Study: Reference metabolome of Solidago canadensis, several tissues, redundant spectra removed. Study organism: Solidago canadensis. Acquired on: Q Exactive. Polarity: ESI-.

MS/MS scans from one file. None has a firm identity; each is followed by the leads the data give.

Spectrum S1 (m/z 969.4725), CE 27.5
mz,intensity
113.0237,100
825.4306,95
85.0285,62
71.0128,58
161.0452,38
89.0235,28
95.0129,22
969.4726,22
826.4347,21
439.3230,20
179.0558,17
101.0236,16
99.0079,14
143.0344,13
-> Likely formula C48H74O20 ([M-H]-, ion C48H73O20-).

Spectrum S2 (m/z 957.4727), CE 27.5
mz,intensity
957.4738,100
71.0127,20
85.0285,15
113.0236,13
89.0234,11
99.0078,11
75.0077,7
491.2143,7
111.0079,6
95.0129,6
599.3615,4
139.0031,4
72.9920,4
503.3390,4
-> Likely formula C47H74O20 ([M-H]-, ion C47H73O20-).

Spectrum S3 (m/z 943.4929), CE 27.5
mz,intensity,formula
207.1026,100,C12H15O3-
277.2179,77,C18H29O2-
883.4717,67,C45H71O17- loss of C2H4O2
397.1360,56,C15H25O12-
225.1133,37,C12H17O4-
109.0650,32,
71.0127,28,
163.1125,19,C11H15O-
89.0234,19,
884.4747,19,
101.0235,18,
415.1471,15,C15H27O13-
97.0285,12,
113.0237,10,
-> Best ion formula, uncertain: C47H75O19-. Estimated probability 0.81.

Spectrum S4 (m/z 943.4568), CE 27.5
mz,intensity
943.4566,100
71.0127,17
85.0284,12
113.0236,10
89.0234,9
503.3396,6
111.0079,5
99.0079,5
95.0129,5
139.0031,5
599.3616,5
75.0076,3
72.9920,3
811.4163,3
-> Likely formula C46H72O20 ([M-H]-, ion C46H71O20-).

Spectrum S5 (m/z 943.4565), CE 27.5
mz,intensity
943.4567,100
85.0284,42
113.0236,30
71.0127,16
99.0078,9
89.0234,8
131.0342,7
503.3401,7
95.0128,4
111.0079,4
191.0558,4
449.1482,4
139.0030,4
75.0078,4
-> Likely formula C46H72O20 ([M-H]-, ion C46H71O20-).

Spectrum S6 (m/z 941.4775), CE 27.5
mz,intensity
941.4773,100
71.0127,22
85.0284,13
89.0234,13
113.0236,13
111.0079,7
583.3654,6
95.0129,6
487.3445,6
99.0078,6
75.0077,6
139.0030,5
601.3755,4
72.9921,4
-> No formula scored well. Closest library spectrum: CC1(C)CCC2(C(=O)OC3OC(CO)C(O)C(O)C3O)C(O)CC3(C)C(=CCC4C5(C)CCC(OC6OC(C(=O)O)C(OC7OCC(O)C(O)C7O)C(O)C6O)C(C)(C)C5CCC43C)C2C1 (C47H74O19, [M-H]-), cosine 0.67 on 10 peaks; too weak to name it.

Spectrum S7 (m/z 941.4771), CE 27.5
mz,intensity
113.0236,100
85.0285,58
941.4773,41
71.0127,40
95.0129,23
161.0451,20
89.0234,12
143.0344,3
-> Likely formula C47H74O19 ([M-H]-, ion C47H73O19-).

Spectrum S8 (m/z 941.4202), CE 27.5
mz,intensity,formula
313.1817,100,C20H25O3-
165.0553,29,C9H9O3-
150.0318,26,C6H4N3O2-
195.0661,23,C10H11O4-
189.1283,17,C13H17O-
209.0819,13,C11H13O4-
149.0239,12,C8H5O3-
357.1353,12,
205.0870,12,C12H13O3-
405.1562,12,
314.1851,9,
179.0347,8,C9H7O4-
194.0582,7,C8H8N3O3-
331.1922,5,C20H27O4-
-> Best ion formula, uncertain: C51H57N8O10-. Estimated probability 0.57.

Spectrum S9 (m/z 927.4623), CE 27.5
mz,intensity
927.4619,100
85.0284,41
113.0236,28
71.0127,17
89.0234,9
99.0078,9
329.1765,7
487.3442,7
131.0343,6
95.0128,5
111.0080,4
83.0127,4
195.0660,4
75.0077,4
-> Likely formula C46H72O19 ([M-H]-, ion C46H71O19-).

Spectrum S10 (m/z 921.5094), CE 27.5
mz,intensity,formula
861.4871,100,C43H73O17- loss of C2H4O2
225.1133,57,C12H17O4-
255.2334,51,C16H31O2-
207.1025,40,C12H15O3-
862.4910,21,
243.1243,18,C12H19O5-
605.2460,16,C27H41O15-
99.0078,15,
181.1229,13,C11H17O2-
71.0127,13,
397.1356,11,C15H25O12-
97.0285,9,
101.0236,9,
163.1124,8,C11H15O-
-> Best ion formula, uncertain: C45H77O19-. Estimated probability 0.59.

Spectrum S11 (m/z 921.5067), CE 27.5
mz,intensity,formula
207.1026,100,C12H15O3-
255.2336,87,C16H31O2-
861.4877,70,C43H73O17- loss of C2H4O2
397.1360,53,C15H25O12-
225.1134,39,C12H17O4-
109.0651,34,
71.0127,29,
101.0235,21,
89.0234,20,
163.1124,17,C11H15O-
862.4911,13,
113.0235,12,
97.0286,11,
415.1459,10,C15H27O13-
-> Best ion formula, uncertain: C45H77O19-. Estimated probability 0.59.

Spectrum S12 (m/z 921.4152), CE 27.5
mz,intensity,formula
119.0495,100,C6H5N3-•
163.0396,58,C9H7O3-
457.1363,46,
921.4146,32,C48H57N8O11- (precursor)
71.0127,10,
481.2819,8,
101.0235,8,
85.0284,6,
72.9921,5,
113.0236,4,
458.1396,4,
120.0527,4,
73.0284,3,
99.0079,3,
-> Best ion formula, uncertain: C48H57N8O11-. Estimated probability 0.59.

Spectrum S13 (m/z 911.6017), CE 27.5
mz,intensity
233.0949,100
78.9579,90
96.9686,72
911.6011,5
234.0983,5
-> Likely formula C50H89O12P ([M-H]-, ion C50H88O12P-).

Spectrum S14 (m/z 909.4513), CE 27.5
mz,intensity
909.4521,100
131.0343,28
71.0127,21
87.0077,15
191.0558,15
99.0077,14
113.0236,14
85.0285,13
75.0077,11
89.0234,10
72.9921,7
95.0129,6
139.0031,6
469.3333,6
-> Likely formula C46H70O18 ([M-H]-, ion C46H69O18-).

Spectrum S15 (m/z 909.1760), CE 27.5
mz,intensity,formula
299.0204,100,
271.0254,47,
300.0253,11,
609.1475,7,C27H29O16-
199.0399,6,C12H7O3-
243.0302,4,
227.0351,3,
272.0287,3,
215.0349,3,
171.0448,2,
133.0289,2,
201.0194,2,
-> Best ion formula, uncertain: C42H37O23-. Estimated probability 0.51.
Chance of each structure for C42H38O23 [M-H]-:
- O=c1c(OC2OC(CO)C(O)C(O)C2O)c(-c2ccc(O)c(Oc3cc(-c4oc5cc(O)cc(O)c5c(=O)c4OC4OC(CO)C(O)C(O)C4O)ccc3O)c2)oc2cc(O)cc(O)c12 (0.15)
- none of these (0.85)

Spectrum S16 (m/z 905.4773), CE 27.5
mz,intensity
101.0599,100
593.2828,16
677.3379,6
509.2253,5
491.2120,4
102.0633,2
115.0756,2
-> Best ion formula, uncertain: C44H73O19-.

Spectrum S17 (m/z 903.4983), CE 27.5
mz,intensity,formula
209.1182,100,C12H17O3-
201.1131,81,C10H17O4-
277.2179,67,C18H29O2-
397.1361,55,C15H25O12-
71.0127,27,
89.0234,18,
101.0235,17,
415.1466,14,C15H27O13-
227.1292,11,C12H19O4-
113.0235,10,
379.1257,10,C15H23O11-
125.0237,8,
278.2212,8,
85.0284,7,
-> Best ion formula, uncertain: C45H75O18-. Estimated probability 0.63.

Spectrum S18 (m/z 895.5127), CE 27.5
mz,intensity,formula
279.2334,100,C18H31O2-
447.2524,44,C22H40O7P-
280.2369,8,
78.9579,5,
448.2558,4,
110.9843,4,
185.0215,3,
-> Best ion formula, uncertain: C44H81O14P2-. Estimated probability 0.60.

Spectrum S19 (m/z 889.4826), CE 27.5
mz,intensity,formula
171.1023,100,C9H15O3-
277.2180,69,C18H29O2-
397.1362,46,C15H25O12-
71.0127,17,
379.1256,17,C15H23O11-
89.0234,14,
101.0235,12,
415.1471,8,C15H27O13-
125.0237,7,C6H5O3-
113.0236,7,
235.0826,7,C9H15O7-
87.0077,5,
278.2208,5,
85.0285,4,
-> Best ion formula, uncertain: C44H73O18-. Estimated probability 0.64.

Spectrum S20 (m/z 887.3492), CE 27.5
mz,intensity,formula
195.0661,100,C10H11O4-
357.1198,57,C16H21O9-
151.0759,29,C9H11O2-
219.0662,16,C12H11O4-
331.1922,9,C20H27O4-
689.3190,9,C36H49O13- loss of C12H6O3
237.0770,7,C12H13O5-
125.0237,5,C6H5O3-
196.0695,5,
358.1232,4,
81.0334,3,
249.0769,3,
690.3206,2,
85.0285,2,
-> Best ion formula, uncertain: C48H55O16-. Estimated probability 0.80.

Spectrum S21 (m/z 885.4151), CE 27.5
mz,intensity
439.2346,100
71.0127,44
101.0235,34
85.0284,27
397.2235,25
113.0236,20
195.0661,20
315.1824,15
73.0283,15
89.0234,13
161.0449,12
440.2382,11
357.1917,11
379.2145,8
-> Best ion formula, uncertain: C43H65O19-.

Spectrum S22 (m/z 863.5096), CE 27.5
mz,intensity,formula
279.2335,100,C18H31O2-
447.2526,45,C22H40O7P-
280.2372,9,
78.9579,5,
448.2562,4,
209.1180,4,
185.0218,3,
110.9844,3,
255.2339,2,
-> Best ion formula, uncertain: C47H76O12P-.

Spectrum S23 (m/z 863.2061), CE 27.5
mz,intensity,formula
299.0202,100,
271.0252,43,
300.0238,9,
199.0398,6,C12H7O3-
243.0301,4,
272.0287,3,
227.0348,3,
133.0287,3,
215.0349,3,
171.0447,2,
-> Best ion formula, uncertain: C42H39O20-. Estimated probability 0.61.

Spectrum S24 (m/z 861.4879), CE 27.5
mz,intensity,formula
207.1026,100,C12H15O3-
255.2335,83,C16H31O2-
861.4874,50,C43H73O17- (precursor)
397.1363,48,C15H25O12-
225.1135,38,C12H17O4-
71.0127,31,
109.0650,31,
89.0234,24,
101.0235,18,
163.1125,18,C11H15O-
97.0285,13,
113.0237,11,
415.1475,11,C15H27O13-
85.0285,7,
-> Likely formula C43H74O17 ([M-H]-, ion C43H73O17-). Estimated probability 0.77.

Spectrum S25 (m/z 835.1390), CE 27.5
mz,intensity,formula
299.0204,100,
271.0254,41,
300.0239,8,
199.0400,6,C12H7O3-
243.0300,4,
272.0287,3,
227.0351,3,
215.0350,2,
201.0192,2,
133.0288,2,
171.0447,2,
-> Best ion formula, uncertain: C36H35O21S-. Estimated probability 0.51.

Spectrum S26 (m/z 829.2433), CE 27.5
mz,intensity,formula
463.0892,100,C21H19O12-
300.0282,70,C15H8O7-•
301.0354,33,C15H9O7-
271.0254,30,
255.0302,14,
464.0924,11,
365.1463,8,C15H25O10-
151.0032,6,
115.0756,5,
243.0302,5,C13H7O5-
178.9981,4,
272.0299,3,
302.0391,2,
-> Likely formula C34H42O20 ([M+CH3COO]-, ion C36H45O22-). Estimated probability 0.81.

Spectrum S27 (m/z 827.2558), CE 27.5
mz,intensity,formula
593.1525,100,C27H29O15-
285.0409,65,C15H9O6-
284.0333,51,C15H8O6-•
255.0303,41,
227.0350,24,C13H7O4-
594.1558,15,
229.0508,9,C13H9O4-
256.0355,5,
257.0459,5,C14H9O5-
286.0444,5,
151.0033,3,
78.9580,2,
163.0033,2,
-> Best ion formula, uncertain: C44H43O16-. Estimated probability 0.51.

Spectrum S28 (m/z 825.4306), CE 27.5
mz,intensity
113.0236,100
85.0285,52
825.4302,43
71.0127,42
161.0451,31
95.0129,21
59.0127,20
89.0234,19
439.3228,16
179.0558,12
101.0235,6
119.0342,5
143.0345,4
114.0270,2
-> Ion formula C42H65O16-; adduct and structure open.

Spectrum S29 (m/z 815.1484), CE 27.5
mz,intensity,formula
299.0203,100,
271.0254,58,
515.1206,47,C25H23O12-
173.0451,24,C7H9O5-
179.0346,20,C9H7O4-
135.0445,19,C8H7O2-
353.0884,16,C16H17O9-
191.0559,15,C7H11O6-
199.0400,9,C12H7O3-
161.0239,9,C9H5O3-
300.0241,8,
516.1238,7,
133.0289,6,C8H5O2-
93.0335,5,
-> Best ion formula, uncertain: C40H31O19-. Estimated probability 0.71.
